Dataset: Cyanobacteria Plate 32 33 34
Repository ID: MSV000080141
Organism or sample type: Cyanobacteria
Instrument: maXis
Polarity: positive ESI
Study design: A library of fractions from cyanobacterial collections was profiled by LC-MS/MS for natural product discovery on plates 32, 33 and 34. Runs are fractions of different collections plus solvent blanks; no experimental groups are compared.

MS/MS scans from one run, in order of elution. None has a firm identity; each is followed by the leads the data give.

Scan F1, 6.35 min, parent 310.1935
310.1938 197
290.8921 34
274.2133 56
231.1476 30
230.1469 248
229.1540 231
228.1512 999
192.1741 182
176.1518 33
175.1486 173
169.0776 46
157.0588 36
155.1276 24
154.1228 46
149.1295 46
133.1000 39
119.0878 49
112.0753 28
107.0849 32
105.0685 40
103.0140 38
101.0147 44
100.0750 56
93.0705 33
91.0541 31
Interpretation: Likely Janthielamide, CC(C)=CC(=O)NCCC(C)C=CCC(C)C=CC=CCl or a close isomer (C18H28ClNO, [M+H]+). Class: Fatty Acyls.
Chance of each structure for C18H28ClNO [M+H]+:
0.79 Janthielamide, CC(C)=CC(=O)NCCC(C)C=CCC(C)C=CC=CCl
0.21 other
Fragment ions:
m/z 310.1938 precursor
m/z 228.1512 C13H23ClN+ (C5H6O lost)
m/z 192.1741 C13H22N+ (C5H7ClO lost)
m/z 175.1486 C13H19+ (C5H10ClNO lost)
m/z 169.0776 C10H14Cl+ (C8H15NO lost)
m/z 154.1228 C9H16NO+ (C9H13Cl lost)
m/z 101.0147 C5H6Cl+
m/z 100.0750 C5H10NO+

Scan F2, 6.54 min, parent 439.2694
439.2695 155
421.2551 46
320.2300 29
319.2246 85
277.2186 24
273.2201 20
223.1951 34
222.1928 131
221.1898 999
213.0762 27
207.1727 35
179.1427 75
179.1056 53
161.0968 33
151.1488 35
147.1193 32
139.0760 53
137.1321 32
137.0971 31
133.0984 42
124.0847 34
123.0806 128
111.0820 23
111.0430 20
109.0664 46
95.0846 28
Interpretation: Tentative composition C24H39O7+.
Fragment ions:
m/z 439.2695 precursor
m/z 319.2246 C20H31O3+ (C4H8O4 lost)
m/z 221.1898 C15H25O+
m/z 179.1427 C12H19O+
m/z 179.1056 C11H15O2+
m/z 139.0760 C8H11O2+
m/z 123.0806 C8H11O+

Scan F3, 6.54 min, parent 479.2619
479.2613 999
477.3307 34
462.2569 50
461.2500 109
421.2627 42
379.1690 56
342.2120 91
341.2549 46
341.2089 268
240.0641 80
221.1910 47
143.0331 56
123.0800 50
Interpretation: Likely formula C24H40O8 ([M+Na]+, ion C24H40NaO8+).
Fragment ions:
m/z 479.2613 precursor
m/z 462.2569 C24H39NaO7+•
m/z 461.2500 C24H38NaO7+ (H2O lost)
m/z 240.0641 C11H12O6+•
m/z 221.1910 C15H25O+
m/z 143.0331 C6H7O4+
m/z 123.0800 C8H11O+

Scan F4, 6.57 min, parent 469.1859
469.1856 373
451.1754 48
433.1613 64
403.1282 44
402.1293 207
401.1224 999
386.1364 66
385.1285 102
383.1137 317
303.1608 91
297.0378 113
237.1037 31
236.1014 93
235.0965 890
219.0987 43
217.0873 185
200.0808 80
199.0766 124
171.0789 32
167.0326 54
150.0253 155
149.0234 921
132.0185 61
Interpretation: Tentative composition C26H29O8+.
Fragment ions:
m/z 469.1856 precursor
m/z 451.1754 C26H27O7+ (H2O lost)
m/z 433.1613 C26H25O6+ (2 H2O lost)
m/z 402.1293 C21H22O8+•
m/z 401.1224 C21H21O8+ (C5H8 lost)
m/z 385.1285 C21H21O7+ (C5H8O lost)
m/z 383.1137 C21H19O7+ (C5H10O lost)
m/z 303.1608 C18H23O4+ (C8H6O4 lost)
m/z 297.0378 C16H9O6+ (C10H20O2 lost)
m/z 235.0965 C13H15O4+
m/z 149.0234 C8H5O3+

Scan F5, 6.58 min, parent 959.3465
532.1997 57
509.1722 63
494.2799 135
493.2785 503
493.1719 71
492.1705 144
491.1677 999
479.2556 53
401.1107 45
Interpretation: Tentative composition C52H56NaO16+. This ion alone may not settle the call.

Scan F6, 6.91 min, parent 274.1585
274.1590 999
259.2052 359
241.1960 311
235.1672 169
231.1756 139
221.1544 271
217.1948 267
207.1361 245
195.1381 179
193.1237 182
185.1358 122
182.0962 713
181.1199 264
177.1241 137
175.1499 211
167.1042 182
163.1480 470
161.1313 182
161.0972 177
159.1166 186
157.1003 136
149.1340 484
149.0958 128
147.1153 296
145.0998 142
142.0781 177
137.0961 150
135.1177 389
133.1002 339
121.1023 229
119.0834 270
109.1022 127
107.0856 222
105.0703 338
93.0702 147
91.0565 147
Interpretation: Ion formula C20H20N+; adduct and structure open. A better scan would help confirm this.

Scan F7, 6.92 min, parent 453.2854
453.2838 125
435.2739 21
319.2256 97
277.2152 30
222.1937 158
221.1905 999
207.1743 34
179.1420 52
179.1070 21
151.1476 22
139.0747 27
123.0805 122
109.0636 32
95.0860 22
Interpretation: Tentative composition C25H41O7+.
Fragment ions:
m/z 453.2838 precursor
m/z 319.2256 C20H31O3+ (C5H10O4 lost)
m/z 221.1905 C15H25O+
m/z 179.1420 C12H19O+
m/z 123.0805 C8H11O+

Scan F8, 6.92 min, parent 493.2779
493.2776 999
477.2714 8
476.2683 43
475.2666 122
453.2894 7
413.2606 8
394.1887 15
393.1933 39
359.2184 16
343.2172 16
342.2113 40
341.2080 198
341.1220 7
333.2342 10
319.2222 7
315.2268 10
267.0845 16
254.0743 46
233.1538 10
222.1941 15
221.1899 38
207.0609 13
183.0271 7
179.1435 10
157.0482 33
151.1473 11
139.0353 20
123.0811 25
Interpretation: Likely formula C25H42O8 ([M+Na]+, ion C25H42NaO8+).
Chance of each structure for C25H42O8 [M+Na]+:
0.16 CCCCCC(O)C=CC1C(=O)CC(O)C1CCCCCCC(=O)OC(CO)COC(C)=O
0.13 CCCCCC(O)C=CC1C(=O)CC(O)C1CCCCCCC(=O)OCC(CO)OC(C)=O
0.10 CCCCCC(O)C=CC1C(=O)CC(O)C1CCCCCCC(=O)OCC(O)COC(C)=O
0.61 other
Fragment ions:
m/z 493.2776 precursor
m/z 475.2666 C25H40NaO7+ (H2O lost)
m/z 359.2184 C20H32NaO4+ (C5H10O4 lost)
m/z 341.2080 C20H30NaO3+ (C5H12O5 lost)
m/z 233.1538 C15H21O2+
m/z 221.1899 C15H25O+
m/z 179.1435 C12H19O+
m/z 151.1473 C11H19+
m/z 123.0811 C8H11O+

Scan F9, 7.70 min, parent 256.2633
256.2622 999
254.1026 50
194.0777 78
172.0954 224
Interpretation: Tentative composition C16H34NO+.

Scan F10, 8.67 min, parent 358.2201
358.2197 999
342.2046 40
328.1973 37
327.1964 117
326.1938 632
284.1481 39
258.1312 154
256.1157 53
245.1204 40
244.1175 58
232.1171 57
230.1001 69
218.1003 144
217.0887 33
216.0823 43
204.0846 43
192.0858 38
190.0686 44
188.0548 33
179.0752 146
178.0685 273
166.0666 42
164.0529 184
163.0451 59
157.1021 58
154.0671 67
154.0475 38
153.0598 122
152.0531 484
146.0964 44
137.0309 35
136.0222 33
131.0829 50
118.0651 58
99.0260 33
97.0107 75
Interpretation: Likely formula C22H31NOS ([M+H]+, ion C22H32NOS+).
Chance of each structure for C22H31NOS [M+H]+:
0.11 C=CCC(CCC=CC=CCCC=Cc1csc(C2CC2C)n1)OC (in silico)
0.10 C=CCC(O)CCC(C)=CC=CCCC=Cc1csc(C2CC2C)n1
0.79 other
Fragment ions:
m/z 358.2197 precursor
m/z 326.1938 C21H28NS+ (CH4O lost)
m/z 284.1481 C18H22NS+ (C4H10O lost)
m/z 258.1312 C16H20NS+ (C6H12O lost)
m/z 256.1157 C16H18NS+ (C6H14O lost)
m/z 230.1001 C14H16NS+ (C8H16O lost)
m/z 218.1003 C13H16NS+ (C9H16O lost)
m/z 204.0846 C12H14NS+ (C10H18O lost)
m/z 190.0686 C11H12NS+ (C11H20O lost)
m/z 179.0752 C10H13NS+•
m/z 178.0685 C10H12NS+ (C12H20O lost)
m/z 164.0529 C9H10NS+ (C13H22O lost)
m/z 157.1021 C12H13+
m/z 153.0598 C8H11NS+•
m/z 152.0531 C8H10NS+
m/z 146.0964 C10H12N+
m/z 136.0222 C7H6NS+
m/z 118.0651 C8H8N+
m/z 99.0260 C5H7S+
m/z 97.0107 C5H5S+

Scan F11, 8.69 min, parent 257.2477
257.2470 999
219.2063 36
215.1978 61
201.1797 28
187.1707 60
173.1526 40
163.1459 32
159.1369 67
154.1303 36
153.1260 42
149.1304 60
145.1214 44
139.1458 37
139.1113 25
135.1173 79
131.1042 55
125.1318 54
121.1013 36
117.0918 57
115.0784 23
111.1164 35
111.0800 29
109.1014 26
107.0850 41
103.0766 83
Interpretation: Ion formula C16H33O2+; adduct and structure open. A better scan would help confirm this.

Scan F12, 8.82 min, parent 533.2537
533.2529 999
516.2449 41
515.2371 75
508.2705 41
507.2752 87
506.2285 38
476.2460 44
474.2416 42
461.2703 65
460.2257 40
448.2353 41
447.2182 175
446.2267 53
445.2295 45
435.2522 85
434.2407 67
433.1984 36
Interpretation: Tentative composition C33H33N4O3+. A better scan would help confirm this.
Fragment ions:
m/z 533.2529 precursor
m/z 506.2285 C31H30N4O3+•
m/z 476.2460 C32H32N2O2+•
m/z 461.2703 C31H33N4+ (C2O3 lost)
m/z 460.2257 C32H30NO2+ (CH3N3O lost)
m/z 448.2353 C30H30N3O+ (C3H3NO2 lost)
m/z 447.2182 C29H27N4O+ (C4H6O2 lost)
m/z 445.2295 C31H29N2O+ (C2H4N2O2 lost)
m/z 435.2522 C29H31N4+ (C4H2O3 lost)

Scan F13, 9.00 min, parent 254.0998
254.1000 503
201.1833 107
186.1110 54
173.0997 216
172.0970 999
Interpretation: Likely formula C10H17NO5 ([M+Na]+, ion C10H17NNaO5+). Class: Carboxylic acids and derivatives. A better scan would help confirm this.
Chance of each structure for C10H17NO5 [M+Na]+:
0.28 2-[acetyl(2-acetyloxyethyl)amino]ethyl acetate, CC(=O)OCCN(CCOC(C)=O)C(C)=O
0.05 CC(=O)OC1CN2CCC(O)C2C(O)C1O
0.04 (2-acetamido-3-acetyloxy-2-methylpropyl) acetate, CC(=O)NC(C)(COC(C)=O)COC(C)=O
0.03 CC(=O)OC1CCN2CC(O)C(O)C(O)C12
0.60 other
Fragment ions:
m/z 254.1000 precursor
m/z 172.0970 C8H14NO3+ (C2H3NaO2 lost)

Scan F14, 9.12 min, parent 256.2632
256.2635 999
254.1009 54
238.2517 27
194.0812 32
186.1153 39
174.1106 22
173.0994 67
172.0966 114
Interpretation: Tentative composition C16H34NO+.

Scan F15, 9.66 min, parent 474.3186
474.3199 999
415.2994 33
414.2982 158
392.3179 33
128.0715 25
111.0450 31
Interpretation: Tentative composition C26H45NNaO5+.
Chance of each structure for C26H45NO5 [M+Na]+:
0.12 CC(=O)OC1CCC2(C)C3CCC(CC(=O)N(C)CCCO)C(C)C3C(O)CC2C1(C)C (in silico)
0.88 other
Fragment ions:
m/z 474.3199 precursor
m/z 414.2982 C24H41NNaO3+ (C2H4O2 lost)
m/z 392.3179 C24H42NO3+ (C2H3NaO2 lost)
m/z 128.0715 C6H10NO2+
m/z 111.0450 C6H7O2+

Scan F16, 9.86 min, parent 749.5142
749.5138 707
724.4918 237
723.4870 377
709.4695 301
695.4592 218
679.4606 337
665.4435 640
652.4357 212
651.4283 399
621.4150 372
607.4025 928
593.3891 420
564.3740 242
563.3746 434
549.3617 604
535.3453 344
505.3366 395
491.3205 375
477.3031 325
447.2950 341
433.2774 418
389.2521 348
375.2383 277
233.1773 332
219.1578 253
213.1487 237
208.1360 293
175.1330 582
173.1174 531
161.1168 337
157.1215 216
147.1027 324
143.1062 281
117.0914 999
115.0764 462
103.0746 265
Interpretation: Low-mass fragments fit 117.0914 C6H13O2+, 115.0764 C6H11O2+.
